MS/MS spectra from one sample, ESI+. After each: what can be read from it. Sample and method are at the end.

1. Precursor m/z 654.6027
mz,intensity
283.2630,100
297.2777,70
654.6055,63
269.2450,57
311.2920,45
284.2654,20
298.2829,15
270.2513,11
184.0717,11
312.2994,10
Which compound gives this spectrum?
Best ion formula, uncertain: C40H80NO5+. A better scan would help confirm this. Estimated probability 0.72. Observed at 507 s.
Peak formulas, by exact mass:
- 283.2630 C18H35O2+
- 297.2777 C19H37O2+
- 654.6055 precursor

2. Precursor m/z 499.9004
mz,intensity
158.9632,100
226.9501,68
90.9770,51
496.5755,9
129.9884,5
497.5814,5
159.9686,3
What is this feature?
Likely inorganic or metal-containing ion. Estimated probability 0.80. Observed at 699 s.

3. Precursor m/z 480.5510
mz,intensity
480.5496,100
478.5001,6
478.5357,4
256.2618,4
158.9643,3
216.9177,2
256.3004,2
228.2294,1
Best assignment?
Best ion formula, uncertain: C33H70N+. Observed at 615 s.

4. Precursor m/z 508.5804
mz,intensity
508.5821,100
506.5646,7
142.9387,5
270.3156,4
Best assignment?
Best ion formula, uncertain: C35H74N+. Observed at 584 s.

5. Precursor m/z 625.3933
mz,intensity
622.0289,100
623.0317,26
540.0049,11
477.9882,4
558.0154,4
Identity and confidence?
Best ion formula, uncertain: C34H57O10+. The call may need more than this one scan. Some main peaks are unassigned, so the spectrum may be mixed. Observed at 400 s.

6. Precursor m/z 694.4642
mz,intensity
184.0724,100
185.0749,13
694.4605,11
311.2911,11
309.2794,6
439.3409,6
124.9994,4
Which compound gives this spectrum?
Probably PC 27:1;O2, C35H68NO10P, as [M+H]+. Estimated probability 0.82. Observed at 443 s.
Peak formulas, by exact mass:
- 124.9994 C2H6O4P+
- 309.2794 C20H37O2+
- 439.3409 C26H47O5+
- 694.4605 precursor

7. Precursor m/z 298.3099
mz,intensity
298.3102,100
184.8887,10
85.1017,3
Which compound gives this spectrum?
Best ion formula, uncertain: C19H40NO+. Observed at 539 s.

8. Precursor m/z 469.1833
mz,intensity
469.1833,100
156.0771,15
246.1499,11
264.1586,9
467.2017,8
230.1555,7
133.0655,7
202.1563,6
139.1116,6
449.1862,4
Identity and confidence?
Best ion formula, uncertain: C25H24F3N4O2+. A better scan would help confirm this. Estimated probability 0.70. Observed at 321 s.
Structure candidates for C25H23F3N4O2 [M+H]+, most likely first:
- 0.10 Cc1cc(CC(=O)N2CCC(n3c(=O)[nH]c4cccc(C(F)(F)F)c43)CC2)cc2cccnc12
- 0.05 Cc1cc2ncccc2cc1CC(=O)N1CCC(n2c(=O)[nH]c3cccc(C(F)(F)F)c32)CC1
- 0.04 Cc1ccc2cc(CC(=O)N3CCC(n4c(=O)[nH]c5cccc(C(F)(F)F)c54)CC3)ccc2n1
- 0.81 none of these
Peak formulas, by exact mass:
- 139.1116 C9H15O+
- 156.0771 C6H10N3O2+
- 264.1586 C13H20N4O2+•
- 469.1833 precursor

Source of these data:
Organism or sample type: Mus musculus
MS platform: impact
Preparation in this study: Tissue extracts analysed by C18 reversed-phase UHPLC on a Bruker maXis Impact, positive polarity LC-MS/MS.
Sample metadata: method: C18 RP-UHPLC positive maXis Impact; treatment: Candida colonization; material: cervix
